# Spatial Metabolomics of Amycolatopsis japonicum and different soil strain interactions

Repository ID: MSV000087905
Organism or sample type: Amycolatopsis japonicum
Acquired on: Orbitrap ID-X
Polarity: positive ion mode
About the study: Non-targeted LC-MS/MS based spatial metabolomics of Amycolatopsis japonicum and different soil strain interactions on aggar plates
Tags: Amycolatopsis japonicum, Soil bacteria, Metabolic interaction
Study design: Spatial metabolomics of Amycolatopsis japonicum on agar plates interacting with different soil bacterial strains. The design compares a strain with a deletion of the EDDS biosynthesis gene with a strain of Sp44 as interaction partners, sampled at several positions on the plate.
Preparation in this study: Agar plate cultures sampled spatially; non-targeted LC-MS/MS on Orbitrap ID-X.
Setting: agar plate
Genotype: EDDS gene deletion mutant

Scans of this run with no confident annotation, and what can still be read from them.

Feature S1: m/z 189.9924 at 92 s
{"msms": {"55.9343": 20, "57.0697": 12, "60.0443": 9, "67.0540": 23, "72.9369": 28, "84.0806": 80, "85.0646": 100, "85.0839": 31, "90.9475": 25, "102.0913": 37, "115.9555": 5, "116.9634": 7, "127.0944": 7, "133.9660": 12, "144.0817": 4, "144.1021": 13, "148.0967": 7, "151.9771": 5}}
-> Reads as inorganic or metal-containing ion. A better scan would help confirm this. Confidence 0.78.

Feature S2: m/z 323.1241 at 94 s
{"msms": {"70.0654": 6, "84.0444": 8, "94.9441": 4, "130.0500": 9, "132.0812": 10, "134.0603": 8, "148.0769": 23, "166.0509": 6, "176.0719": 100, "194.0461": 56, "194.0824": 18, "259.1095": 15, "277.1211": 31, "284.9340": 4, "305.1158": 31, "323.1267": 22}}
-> Best ion formula, uncertain: C15H19N2O6+. This spectrum alone may not be enough to confirm it.

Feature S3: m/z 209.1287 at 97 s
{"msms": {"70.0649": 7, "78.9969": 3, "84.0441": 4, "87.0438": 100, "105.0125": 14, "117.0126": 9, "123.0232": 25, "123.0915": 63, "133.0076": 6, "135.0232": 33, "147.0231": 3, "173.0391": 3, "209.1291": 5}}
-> Best ion formula, uncertain: C11H17N2O2+. A better scan would help confirm this. Confidence 0.88.
Peak formulas, by exact mass: m/z 70.0649 C4H8N+; m/z 84.0441 C4H6NO+; m/z 87.0438 C4H7O2+; m/z 123.0915 C7H11N2+; m/z 209.1291 C11H17N2O2+ (precursor)

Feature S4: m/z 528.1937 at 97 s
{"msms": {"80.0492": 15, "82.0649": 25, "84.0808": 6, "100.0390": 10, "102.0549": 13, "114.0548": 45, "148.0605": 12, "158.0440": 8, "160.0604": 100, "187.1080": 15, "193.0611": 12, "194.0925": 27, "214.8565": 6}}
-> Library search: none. No formula scored well. Fragments with one fitting formula: 160.0604 C6H10NO4+, 148.0605 C5H10NO4+, 114.0548 C5H8NO2+, 102.0549 C4H8NO2+, 100.0390 C4H6NO2+, 84.0808 C5H10N+, 82.0649 C5H8N+, 80.0492 C5H6N+.

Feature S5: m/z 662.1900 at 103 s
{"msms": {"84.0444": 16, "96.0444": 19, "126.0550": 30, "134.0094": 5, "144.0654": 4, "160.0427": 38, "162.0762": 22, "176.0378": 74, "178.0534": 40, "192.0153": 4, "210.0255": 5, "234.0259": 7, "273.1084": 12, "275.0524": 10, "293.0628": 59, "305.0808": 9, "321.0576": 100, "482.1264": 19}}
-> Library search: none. No formula scored well. Mass differences fit C6H12O6 to 482.1264. Fragments with one fitting formula: 162.0762 C6H12NO4+, 126.0550 C6H8NO2+, 96.0444 C5H6NO+, 84.0444 C4H6NO+. Possible markers: 84.0444 (glutamate or glutamine fragment).

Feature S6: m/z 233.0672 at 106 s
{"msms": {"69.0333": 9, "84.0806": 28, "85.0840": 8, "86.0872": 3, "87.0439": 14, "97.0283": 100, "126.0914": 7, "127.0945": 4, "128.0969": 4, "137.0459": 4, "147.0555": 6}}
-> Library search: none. Formula candidates: C10H9N4O3+ 0.86. The first would be C10H8N4O3 as [M+H]+. Under C10H9N4O3+: fragment formulas: 147.0555 C8H7N2O+, 137.0459 C5H5N4O+, 97.0283 C5H5O2+, 69.0333 C4H5O+.

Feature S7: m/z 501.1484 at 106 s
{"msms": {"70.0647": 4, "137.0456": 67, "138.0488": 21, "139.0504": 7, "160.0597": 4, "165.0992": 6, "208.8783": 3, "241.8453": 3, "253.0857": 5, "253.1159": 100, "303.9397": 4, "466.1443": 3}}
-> Best ion formula, uncertain: C22H26N2NaO10+. This ion alone may not settle the call. Confidence 0.76.
Peak formulas, by exact mass: m/z 70.0647 C4H8N+; m/z 165.0992 C7H14N2NaO+; m/z 253.0857 C16H13O3+; m/z 253.1159 C10H18N2NaO4+

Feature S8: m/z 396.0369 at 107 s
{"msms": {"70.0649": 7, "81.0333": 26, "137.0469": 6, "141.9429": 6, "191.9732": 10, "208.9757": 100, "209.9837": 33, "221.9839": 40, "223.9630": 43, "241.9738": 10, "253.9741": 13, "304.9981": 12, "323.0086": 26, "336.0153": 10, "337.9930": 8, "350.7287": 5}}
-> Reads as inorganic or metal-containing ion. Confidence 0.65.

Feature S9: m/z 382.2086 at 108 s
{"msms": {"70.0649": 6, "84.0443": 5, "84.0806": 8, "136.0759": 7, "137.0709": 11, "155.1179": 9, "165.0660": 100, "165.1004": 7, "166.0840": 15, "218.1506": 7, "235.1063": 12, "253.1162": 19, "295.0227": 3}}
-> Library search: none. Formula candidates: C17H28N5O5+ 0.43. Fragments with one fitting formula: 155.1179 C8H15N2O+, 137.0709 C7H9N2O+, 136.0759 C8H10NO+, 84.0806 C5H10N+, 70.0649 C4H8N+.

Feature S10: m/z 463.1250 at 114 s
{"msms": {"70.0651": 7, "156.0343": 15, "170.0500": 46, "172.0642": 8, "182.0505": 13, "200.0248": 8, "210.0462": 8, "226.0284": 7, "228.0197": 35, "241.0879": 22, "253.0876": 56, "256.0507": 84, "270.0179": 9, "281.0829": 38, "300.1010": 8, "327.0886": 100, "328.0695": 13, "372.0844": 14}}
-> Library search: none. No formula scored well. Fragments with one fitting formula: 70.0651 C4H8N+.

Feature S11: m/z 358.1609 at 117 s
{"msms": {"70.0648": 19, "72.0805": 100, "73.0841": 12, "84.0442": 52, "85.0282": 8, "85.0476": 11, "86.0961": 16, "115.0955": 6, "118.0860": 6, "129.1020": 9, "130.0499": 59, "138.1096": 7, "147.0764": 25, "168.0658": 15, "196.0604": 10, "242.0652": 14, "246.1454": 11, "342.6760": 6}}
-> Best ion formula, uncertain: C15H24N3O7+. Confidence 0.51.
Peak formulas, by exact mass: m/z 70.0648 C4H8N+; m/z 72.0805 C4H10N+; m/z 84.0442 C4H6NO+; m/z 85.0282 C4H5O2+; m/z 86.0961 C5H12N+; m/z 118.0860 C5H12NO2+; m/z 129.1020 C6H13N2O+; m/z 130.0499 C5H8NO3+; m/z 147.0764 C5H11N2O3+; m/z 168.0658 C8H10NO3+; m/z 196.0604 C9H10NO4+; m/z 242.0652 C10H12NO6+; m/z 246.1454 C10H20N3O4+

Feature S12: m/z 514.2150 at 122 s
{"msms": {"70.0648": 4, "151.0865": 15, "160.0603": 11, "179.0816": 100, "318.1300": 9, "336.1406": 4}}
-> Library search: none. Formula candidates: C21H32N5O10+ 0.26. Fragments with one fitting formula: 160.0603 C6H10NO4+, 151.0865 C8H11N2O+.

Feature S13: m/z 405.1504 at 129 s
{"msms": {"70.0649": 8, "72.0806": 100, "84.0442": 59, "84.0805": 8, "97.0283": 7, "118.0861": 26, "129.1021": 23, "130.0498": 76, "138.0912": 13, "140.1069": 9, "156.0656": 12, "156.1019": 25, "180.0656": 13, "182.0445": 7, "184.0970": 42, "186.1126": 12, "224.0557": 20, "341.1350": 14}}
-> Best ion formula, uncertain: C16H25N2O10+. Confidence 0.59.
Peak formulas, by exact mass: m/z 70.0649 C4H8N+; m/z 72.0806 C4H10N+; m/z 84.0442 C4H6NO+; m/z 84.0805 C5H10N+; m/z 97.0283 C5H5O2+; m/z 118.0861 C5H12NO2+; m/z 129.1021 C6H13N2O+; m/z 130.0498 C5H8NO3+; m/z 138.0912 C8H12NO+; m/z 140.1069 C8H14NO+; m/z 156.0656 C7H10NO3+; m/z 156.1019 C8H14NO2+; m/z 180.0656 C9H10NO3+; m/z 182.0445 C8H8NO4+; m/z 184.0970 C9H14NO3+; m/z 186.1126 C9H16NO3+; m/z 224.0557 C10H10NO5+; m/z 341.1350 C15H21N2O7+

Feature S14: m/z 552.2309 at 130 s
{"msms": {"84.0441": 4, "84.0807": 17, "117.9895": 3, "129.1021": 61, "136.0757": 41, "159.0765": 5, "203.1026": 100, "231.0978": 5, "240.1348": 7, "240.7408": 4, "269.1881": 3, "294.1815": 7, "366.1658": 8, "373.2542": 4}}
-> [M+H]+ of C24H33N5O10; a weak lead is CC(NC(=O)C(N)CC(=O)O)C(=O)NC(Cc1ccc(O)cc1)C(=O)N1CCCC1C(=O)NC(CO)C(=O)O or something close to it. Confidence 0.50.
Peak formulas, by exact mass: m/z 84.0441 C4H6NO+; m/z 84.0807 C5H10N+; m/z 129.1021 C6H13N2O+; m/z 136.0757 C8H10NO+; m/z 159.0765 C6H11N2O3+; m/z 203.1026 C8H15N2O4+; m/z 231.0978 C9H15N2O5+; m/z 240.1348 C11H18N3O3+; m/z 294.1815 C15H24N3O3+; m/z 366.1658 C17H24N3O6+
Structure candidates for C24H33N5O10 [M+H]+, most likely first: CC(NC(=O)C(N)CC(=O)O)C(=O)NC(Cc1ccc(O)cc1)C(=O)N1CCCC1C(=O)NC(CO)C(=O)O (0.07); NCC(=O)NC(CCC(=O)O)C(=O)NC(Cc1ccc(O)cc1)C(=O)N1CCCC1C(=O)NC(CO)C(=O)O (in silico) (0.03); not listed (0.90)

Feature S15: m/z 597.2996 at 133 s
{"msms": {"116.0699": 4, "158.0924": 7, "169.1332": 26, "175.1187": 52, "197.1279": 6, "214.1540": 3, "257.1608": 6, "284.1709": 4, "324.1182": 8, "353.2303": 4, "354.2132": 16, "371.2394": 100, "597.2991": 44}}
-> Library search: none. No formula scored well. Fragments with one fitting formula: 169.1332 C9H17N2O+, 158.0924 C6H12N3O2+.
